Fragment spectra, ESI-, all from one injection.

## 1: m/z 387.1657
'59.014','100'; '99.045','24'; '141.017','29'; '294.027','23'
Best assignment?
Best ion formula, uncertain: C18H27O9-. Confidence 0.83. The spectrum may be mixed. Retention time: 112 s. Collision energy 30.
Assigned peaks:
- 59.014 = C2H3O2-
- 99.045 = C5H7O2-

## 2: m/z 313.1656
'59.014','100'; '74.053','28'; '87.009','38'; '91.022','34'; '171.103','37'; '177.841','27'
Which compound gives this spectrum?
Best ion formula, uncertain: C16H25O6-. This scan alone may not settle the call. Confidence 0.89. The spectrum may be mixed. Retention time: 112 s. Collision energy 30.
Assigned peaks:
- 59.014 = C2H3O2-
- 87.009 = C3H3O3-
- 171.103 = C9H15O3-

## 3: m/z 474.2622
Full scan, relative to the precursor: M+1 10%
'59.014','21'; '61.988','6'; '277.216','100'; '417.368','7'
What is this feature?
Probably LPE 18:3, C23H42NO7P, as [M-H]-. Confidence 0.81. Retention time: 113 s. Collision energy 30.
Assigned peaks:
- 59.014 = C2H3O2-
- 277.216 = C18H29O2-

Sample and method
Instrument: Thermo Orbitrap ID-X Tribrid
Study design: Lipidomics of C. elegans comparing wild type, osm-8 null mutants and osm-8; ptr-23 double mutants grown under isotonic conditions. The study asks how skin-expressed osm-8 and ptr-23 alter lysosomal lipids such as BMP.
Method: negative mode lipidomics, C18
Run type: pooled QC
Run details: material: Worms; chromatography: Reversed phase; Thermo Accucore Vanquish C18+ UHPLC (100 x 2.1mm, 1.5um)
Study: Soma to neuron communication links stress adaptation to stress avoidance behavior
